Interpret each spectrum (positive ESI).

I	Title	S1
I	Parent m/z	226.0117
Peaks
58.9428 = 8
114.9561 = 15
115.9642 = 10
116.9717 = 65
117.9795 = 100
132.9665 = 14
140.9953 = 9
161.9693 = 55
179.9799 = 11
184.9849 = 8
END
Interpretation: Likely inorganic or metal-containing ion. (p = 0.80). Observed at 7.7 min.

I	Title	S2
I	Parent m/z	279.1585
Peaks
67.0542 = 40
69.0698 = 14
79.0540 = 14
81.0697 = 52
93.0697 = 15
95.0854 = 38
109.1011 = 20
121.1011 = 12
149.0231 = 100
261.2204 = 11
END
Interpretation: [M+H]+ of C16H22O4; a weak lead is Dibutyl phthalate, CCCCOC(=O)c1ccccc1C(=O)OCCCC or something close to it. Likely class: Benzene and substituted derivatives. (p = 0.65). Observed at 7.7 min.
Peaks:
- 149.0231 = C8H5O3+
- 121.1011 = C9H13+
- 109.1011 = C8H13+
- 95.0854 = C7H11+
- 93.0697 = C7H9+
- 81.0697 = C6H9+
- 79.0540 = C6H7+
- 69.0698 = C5H9+
- 67.0542 = C5H7+
Chance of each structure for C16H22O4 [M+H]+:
- Dibutyl phthalate, CCCCOC(=O)c1ccccc1C(=O)OCCCC: 65%
- Diisobutyl phthalate, CC(C)COC(=O)c1ccccc1C(=O)OCC(C)C: 6%
- something else: 29%

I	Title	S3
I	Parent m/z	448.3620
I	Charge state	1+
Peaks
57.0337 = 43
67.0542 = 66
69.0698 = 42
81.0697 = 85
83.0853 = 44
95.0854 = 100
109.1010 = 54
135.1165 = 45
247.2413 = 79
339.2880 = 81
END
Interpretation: [M+NH4]+ of C24H46O6; a weak lead is Diglyceryl monooleate, CCCCCCCCC=CCCCCCCCC(=O)OCC(O)COCC(O)CO or something close to it. Likely class: Glycerolipids. (p = 0.51). Observed at 7.7 min.
Peaks:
- 339.2880 = C21H39O3+
- 135.1165 = C10H15+
- 109.1010 = C8H13+
- 95.0854 = C7H11+
- 83.0853 = C6H11+
- 81.0697 = C6H9+
- 69.0698 = C5H9+
- 67.0542 = C5H7+
- 57.0337 = C3H5O+
Chance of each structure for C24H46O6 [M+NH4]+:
- Diglyceryl monooleate, CCCCCCCCC=CCCCCCCCC(=O)OCC(O)COCC(O)CO: 28%
- [2-(2,3-dihydroxypropoxy)-3-hydroxypropyl] octadec-9-enoate, CCCCCCCCC=CCCCCCCCC(=O)OCC(CO)OCC(O)CO: 9%
- CCCCCCCCC=CCCCCCCCC(=O)OC(CO)COCC(O)CO: 6%
- something else: 57%

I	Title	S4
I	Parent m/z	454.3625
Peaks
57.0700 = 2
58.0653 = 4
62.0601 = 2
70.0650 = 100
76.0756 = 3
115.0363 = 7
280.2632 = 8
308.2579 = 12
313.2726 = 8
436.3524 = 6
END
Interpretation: C25H48N3O4+; most likely C25H44N2O4 as [M+NH4]+. No structure assigned. A better scan would help confirm this. (p = 0.81). Observed at 7.7 min.
Peaks:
- 436.3524 = C25H46N3O3+ (H2O lost)
- 313.2726 = C19H37O3+
- 308.2579 = C19H34NO2+
- 280.2632 = C18H34NO+
- 70.0650 = C4H8N+

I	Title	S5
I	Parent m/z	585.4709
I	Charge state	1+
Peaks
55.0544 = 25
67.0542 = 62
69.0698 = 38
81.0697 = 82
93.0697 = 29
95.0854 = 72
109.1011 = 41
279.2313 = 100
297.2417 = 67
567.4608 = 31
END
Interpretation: Ion formula probably C34H65O7+. Observed at 7.7 min.
Peaks:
- 567.4608 = C34H63O6+ (H2O lost)
- 297.2417 = C18H33O3+
- 279.2313 = C18H31O2+
- 109.1011 = C8H13+
- 95.0854 = C7H11+
- 93.0697 = C7H9+
- 81.0697 = C6H9+
- 69.0698 = C5H9+
- 67.0542 = C5H7+
- 55.0544 = C4H7+

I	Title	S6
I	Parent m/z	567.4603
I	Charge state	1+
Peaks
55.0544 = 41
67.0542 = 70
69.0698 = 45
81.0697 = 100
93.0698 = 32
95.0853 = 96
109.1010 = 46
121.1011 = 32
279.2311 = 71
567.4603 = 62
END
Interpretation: Ion formula probably C34H63O6+. (p = 0.53). Observed at 7.7 min.
Peaks:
- 567.4603 = C34H63O6+ (precursor)
- 279.2311 = C18H31O2+
- 121.1011 = C9H13+
- 109.1010 = C8H13+
- 95.0853 = C7H11+
- 93.0698 = C7H9+
- 81.0697 = C6H9+
- 69.0698 = C5H9+
- 67.0542 = C5H7+
- 55.0544 = C4H7+

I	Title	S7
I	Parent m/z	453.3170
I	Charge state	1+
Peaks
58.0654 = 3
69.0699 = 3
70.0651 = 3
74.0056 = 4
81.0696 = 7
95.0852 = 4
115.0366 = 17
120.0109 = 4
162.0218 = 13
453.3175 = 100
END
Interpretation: By mass alone: 95.0852 C7H11+, 81.0696 C6H9+, 70.0651 C4H8N+, 69.0699 C5H9+, 58.0654 C3H8N+. Observed at 7.7 min.

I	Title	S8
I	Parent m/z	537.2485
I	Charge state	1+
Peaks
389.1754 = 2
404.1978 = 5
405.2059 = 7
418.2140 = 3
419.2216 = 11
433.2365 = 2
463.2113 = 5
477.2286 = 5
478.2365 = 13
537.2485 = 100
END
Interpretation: C32H33N4O4+; most likely C32H32N4O4 as [M+H]+. No structure assigned. Likely class: Tetrapyrroles and derivatives. (p = 0.97). Observed at 7.8 min.
Peaks:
- 537.2485 = C32H33N4O4+ (precursor)
- 477.2286 = C30H29N4O2+ (C2H4O2 lost)
- 463.2113 = C29H27N4O2+ (C3H6O2 lost)
Chance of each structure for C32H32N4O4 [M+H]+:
- C=Cc1c(C)c2cc3cc(C)c(cc4nc(cc5nc(cc1[nH]2)C(C)=C5CCC(=O)O)C(CCC(=O)O)=C4C)[nH]3: 26%
- CCC1=C(C)C2=CC3=NC(=CC4=NC(=CC5=NC(=CC1=N2)C(C)=C5)C(C)=C4CCC(=O)O)C(CCC(=O)O)=C3C: 12%
- C=Cc1c(C)c2cc3nc(cc4[nH]c(cc5nc(cc1[nH]2)C(C)=C5CC)c(C)c4C(=O)O)C(CCC(=O)O)=C3C: 3%
- something else: 59%

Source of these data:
Species: Mus musculus
Acquired on: Q Exactive
Extract: 70% methanol
Material: feces
Genotype: wild type
Data set: BAAT knockout mouse metabolome
